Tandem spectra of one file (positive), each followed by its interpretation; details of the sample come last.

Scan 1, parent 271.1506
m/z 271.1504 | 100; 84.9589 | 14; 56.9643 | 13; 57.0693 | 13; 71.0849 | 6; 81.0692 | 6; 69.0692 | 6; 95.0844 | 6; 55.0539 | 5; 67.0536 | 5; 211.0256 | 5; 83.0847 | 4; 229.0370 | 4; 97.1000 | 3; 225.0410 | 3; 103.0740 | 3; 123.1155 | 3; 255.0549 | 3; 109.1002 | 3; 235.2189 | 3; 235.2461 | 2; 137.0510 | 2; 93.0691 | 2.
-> Tentative composition C10H19N6O3+. This spectrum alone may not be enough to confirm it. Observed at 11.0 min.

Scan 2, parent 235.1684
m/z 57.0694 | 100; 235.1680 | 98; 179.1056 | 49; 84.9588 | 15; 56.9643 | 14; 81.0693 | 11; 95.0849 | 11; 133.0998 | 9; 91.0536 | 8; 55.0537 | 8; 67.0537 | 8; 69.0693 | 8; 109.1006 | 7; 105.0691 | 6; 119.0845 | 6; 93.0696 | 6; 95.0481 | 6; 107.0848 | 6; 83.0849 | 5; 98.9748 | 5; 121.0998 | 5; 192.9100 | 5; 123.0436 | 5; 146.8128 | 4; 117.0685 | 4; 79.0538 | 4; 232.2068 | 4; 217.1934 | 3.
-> Precursor loses C4H8 to 179.1056. [M+H]+ of C15H22O2; a weak lead is 3,5-Ditert-butyl-4-hydroxybenzaldehyde, CC(C)(C)c1cc(C=O)cc(C(C)(C)C)c1O or something close to it. Observed at 11.0 min.
Structure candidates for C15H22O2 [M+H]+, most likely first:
3,5-Ditert-butyl-4-hydroxybenzaldehyde, CC(C)(C)c1cc(C=O)cc(C(C)(C)C)c1O: 36%
3,5-Di-tert-butylsalicylaldehyde, CC(C)(C)c1cc(C=O)c(O)c(C(C)(C)C)c1: 12%
none of these: 52%

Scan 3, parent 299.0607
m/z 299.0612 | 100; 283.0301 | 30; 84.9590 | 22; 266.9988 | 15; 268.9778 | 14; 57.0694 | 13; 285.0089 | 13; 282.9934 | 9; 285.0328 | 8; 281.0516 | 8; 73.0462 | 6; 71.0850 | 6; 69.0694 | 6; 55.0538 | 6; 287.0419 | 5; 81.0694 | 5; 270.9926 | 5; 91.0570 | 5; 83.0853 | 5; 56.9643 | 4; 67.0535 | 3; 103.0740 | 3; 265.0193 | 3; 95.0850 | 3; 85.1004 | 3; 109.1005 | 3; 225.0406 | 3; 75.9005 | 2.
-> Small ions: 81.0694 C6H9+, 71.0850 C5H11+, 69.0694 C5H9+, 57.0694 C4H9+, 55.0538 C4H7+. No formula scored well. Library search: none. Observed at 11.0 min.

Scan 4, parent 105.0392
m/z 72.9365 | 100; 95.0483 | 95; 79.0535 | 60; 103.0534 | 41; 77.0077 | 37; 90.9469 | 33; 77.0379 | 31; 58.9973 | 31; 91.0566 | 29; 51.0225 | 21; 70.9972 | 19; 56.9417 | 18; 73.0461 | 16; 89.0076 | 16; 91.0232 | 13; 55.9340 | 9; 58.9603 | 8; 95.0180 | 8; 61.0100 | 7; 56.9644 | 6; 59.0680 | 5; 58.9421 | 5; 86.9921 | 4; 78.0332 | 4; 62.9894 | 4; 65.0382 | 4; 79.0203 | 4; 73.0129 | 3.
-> Precursor loses C2H4 to 77.0077, C2H6O to 58.9973. No formula scored well. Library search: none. Observed at 11.0 min.

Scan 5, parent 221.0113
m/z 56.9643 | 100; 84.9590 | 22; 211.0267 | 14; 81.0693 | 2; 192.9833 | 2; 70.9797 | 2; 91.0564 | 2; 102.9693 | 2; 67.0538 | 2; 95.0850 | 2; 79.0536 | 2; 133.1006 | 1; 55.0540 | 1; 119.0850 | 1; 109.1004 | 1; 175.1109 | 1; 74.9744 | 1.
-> Reads as calcium adduct ion (CaC9H9O4+). Observed at 11.0 min.

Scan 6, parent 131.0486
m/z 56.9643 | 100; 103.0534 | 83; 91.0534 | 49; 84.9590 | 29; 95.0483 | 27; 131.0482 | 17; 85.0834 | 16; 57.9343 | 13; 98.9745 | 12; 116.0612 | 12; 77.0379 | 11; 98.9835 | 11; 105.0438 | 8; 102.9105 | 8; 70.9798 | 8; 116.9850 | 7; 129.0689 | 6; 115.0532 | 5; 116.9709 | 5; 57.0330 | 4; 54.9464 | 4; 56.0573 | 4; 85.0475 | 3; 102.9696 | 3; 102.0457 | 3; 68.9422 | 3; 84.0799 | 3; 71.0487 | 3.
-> Precursor loses CO to 103.0534. Ion formula C9H7O+; adduct and structure open. Observed at 11.0 min.

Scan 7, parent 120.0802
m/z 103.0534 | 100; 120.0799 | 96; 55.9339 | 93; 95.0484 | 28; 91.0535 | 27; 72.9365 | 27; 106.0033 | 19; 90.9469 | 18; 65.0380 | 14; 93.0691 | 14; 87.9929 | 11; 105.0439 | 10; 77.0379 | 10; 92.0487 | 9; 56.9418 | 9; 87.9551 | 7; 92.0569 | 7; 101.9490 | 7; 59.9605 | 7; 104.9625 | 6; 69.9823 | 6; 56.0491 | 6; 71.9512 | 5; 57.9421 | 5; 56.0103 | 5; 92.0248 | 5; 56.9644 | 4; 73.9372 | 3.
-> Precursor loses NH3 to 103.0534, HCN to 93.0691. Ion formula C8H10N+; adduct and structure open. Observed at 11.0 min.

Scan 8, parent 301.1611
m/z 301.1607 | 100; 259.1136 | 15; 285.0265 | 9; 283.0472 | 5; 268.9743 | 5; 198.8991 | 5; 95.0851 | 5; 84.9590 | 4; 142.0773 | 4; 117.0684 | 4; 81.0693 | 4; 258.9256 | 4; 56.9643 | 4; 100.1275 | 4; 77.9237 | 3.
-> Precursor loses C3H6 to 259.1136. Small ions: 117.0684 C9H9+, 95.0851 C7H11+, 81.0693 C6H9+. No formula scored well. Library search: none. Observed at 11.0 min.

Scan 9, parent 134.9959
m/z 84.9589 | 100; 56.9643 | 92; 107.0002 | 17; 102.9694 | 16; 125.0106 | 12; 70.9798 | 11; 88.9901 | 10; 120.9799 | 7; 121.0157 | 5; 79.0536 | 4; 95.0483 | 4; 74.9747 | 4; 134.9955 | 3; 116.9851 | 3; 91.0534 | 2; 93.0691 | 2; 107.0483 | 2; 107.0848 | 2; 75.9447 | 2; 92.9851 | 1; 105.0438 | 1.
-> Reads as calcium adduct ion (CaC2H7O4+). Observed at 11.0 min.

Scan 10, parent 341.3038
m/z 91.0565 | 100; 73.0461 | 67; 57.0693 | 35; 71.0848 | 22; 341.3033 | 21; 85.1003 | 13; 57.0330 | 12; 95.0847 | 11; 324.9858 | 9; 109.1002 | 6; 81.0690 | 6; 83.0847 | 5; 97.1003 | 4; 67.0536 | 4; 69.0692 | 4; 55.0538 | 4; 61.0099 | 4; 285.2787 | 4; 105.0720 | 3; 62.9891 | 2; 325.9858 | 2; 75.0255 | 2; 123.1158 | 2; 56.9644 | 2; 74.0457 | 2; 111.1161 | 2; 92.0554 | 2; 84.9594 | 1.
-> Ion formula C21H41O3+; adduct and structure open. This scan alone may not settle the call. Some main peaks are unassigned, so the spectrum may be mixed. Observed at 11.0 min.

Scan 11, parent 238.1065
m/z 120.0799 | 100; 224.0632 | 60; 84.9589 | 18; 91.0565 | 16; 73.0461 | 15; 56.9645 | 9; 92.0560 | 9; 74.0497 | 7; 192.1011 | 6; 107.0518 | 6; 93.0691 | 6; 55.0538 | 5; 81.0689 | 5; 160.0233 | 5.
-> Likely formula C12H15NO4 ([M+H]+, ion C12H16NO4+). Observed at 11.0 min.

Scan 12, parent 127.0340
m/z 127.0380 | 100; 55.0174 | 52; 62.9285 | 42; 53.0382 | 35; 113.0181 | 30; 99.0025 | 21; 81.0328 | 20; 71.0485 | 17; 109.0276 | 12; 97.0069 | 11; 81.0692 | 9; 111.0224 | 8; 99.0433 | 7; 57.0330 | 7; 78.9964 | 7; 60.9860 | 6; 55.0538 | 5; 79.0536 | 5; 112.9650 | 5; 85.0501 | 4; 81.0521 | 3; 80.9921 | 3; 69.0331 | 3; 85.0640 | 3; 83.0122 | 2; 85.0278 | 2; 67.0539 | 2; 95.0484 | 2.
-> Precursor loses C2H4 to 99.0025. Small ions: 71.0485 C4H7O+, 53.0382 C4H5+. No formula scored well. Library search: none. Observed at 11.1 min.

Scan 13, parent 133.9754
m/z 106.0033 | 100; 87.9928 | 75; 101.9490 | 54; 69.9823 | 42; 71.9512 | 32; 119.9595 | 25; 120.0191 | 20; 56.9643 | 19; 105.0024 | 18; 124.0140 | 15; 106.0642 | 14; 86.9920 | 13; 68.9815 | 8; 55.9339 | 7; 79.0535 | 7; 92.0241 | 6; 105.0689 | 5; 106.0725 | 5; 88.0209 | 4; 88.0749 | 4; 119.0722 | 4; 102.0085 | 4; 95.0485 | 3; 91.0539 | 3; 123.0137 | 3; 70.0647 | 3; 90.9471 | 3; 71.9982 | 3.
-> Precursor loses CH4O to 101.9490. No formula scored well. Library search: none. Observed at 11.1 min.

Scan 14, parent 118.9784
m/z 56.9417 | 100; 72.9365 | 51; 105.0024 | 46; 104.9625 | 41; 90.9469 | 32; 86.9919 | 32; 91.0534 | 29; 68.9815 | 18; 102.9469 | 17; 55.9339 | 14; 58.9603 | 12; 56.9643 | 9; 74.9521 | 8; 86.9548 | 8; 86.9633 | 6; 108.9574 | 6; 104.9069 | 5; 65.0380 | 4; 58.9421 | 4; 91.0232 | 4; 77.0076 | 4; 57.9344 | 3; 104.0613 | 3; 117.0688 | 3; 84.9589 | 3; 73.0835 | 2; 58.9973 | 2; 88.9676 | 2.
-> Reads as iron adduct ion (FeC2H7O2+). Observed at 11.1 min.

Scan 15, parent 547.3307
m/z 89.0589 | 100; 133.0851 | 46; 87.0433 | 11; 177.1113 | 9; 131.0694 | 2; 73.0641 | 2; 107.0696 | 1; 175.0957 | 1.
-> [M+H]+ of C24H50O13, probably dodecaethylene glycol, OCCOCCOCCOCCOCCOCCOCCOCCOCCOCCOCCOCCO. Likely class: Organooxygen compounds. Observed at 11.1 min.
Structure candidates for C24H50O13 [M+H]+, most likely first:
dodecaethylene glycol, OCCOCCOCCOCCOCCOCCOCCOCCOCCOCCOCCOCCO: 84%
none of these: 16%

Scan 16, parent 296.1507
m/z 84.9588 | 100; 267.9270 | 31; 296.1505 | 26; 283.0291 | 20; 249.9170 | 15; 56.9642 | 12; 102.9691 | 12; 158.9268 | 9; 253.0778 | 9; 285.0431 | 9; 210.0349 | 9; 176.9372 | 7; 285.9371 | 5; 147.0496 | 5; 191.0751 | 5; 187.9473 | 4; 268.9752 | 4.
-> Likely inorganic or metal-containing ion. Observed at 11.1 min.

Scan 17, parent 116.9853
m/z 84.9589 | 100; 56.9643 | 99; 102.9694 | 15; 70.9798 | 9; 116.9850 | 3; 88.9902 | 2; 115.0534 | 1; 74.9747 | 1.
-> Likely inorganic or metal-containing ion. Observed at 11.1 min.

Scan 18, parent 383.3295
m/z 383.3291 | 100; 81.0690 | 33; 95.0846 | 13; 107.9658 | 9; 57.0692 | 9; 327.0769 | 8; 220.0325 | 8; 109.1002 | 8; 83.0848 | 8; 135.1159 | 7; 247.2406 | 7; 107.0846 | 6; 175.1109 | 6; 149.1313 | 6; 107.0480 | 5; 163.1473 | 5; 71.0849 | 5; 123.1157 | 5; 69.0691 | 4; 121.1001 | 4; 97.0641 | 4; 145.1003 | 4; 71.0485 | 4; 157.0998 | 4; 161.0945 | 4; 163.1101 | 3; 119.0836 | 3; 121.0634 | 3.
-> [M+H]+ of C27H42O; a weak lead is 3,5-cholestadien-7-one, CC(C)CCCC(C)C1CCC2C3C(=O)C=C4C=CCCC4(C)C3CCC12C or something close to it. Likely class: Steroids and steroid derivatives. Observed at 11.1 min.
Structure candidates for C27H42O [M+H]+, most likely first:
3,5-cholestadien-7-one, CC(C)CCCC(C)C1CCC2C3C(=O)C=C4C=CCCC4(C)C3CCC12C: 41%
CC(C)CCCC(C)C1CCC2C3=CC=C4CC(=O)CCC4(C)C3CCC21C: 20%
CC(C)CCCC(C)C1CCC2C3=CC(=O)C4CC=CCC4(C)C3CCC21C: 6%
none of these: 33%

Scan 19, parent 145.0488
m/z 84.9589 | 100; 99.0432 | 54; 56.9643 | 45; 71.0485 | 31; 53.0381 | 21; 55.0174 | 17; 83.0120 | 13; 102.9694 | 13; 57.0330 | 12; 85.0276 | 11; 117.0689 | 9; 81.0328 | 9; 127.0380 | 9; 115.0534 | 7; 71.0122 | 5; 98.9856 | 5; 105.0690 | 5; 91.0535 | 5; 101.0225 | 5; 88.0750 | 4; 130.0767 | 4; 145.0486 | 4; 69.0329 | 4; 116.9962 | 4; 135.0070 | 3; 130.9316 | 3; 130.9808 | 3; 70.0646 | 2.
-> Precursor loses CH2O2 to 99.0432, C2H4O2 to 85.0276, C2H2O3 to 71.0485. Ion formula C6H9O4+; adduct and structure open. May be an in-source fragment. Observed at 11.1 min.

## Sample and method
Sample origin: Homo sapiens
Acquired on: Orbitrap Fusion Lumos
Study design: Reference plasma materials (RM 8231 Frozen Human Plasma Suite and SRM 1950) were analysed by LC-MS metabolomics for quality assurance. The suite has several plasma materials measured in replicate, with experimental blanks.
Method: C18 HSS T3, positive mode
Material: plasma (NIST RM 8231 suite)
Extract: cold ethanol protein precipitation
Group: suite 2 material A
Project: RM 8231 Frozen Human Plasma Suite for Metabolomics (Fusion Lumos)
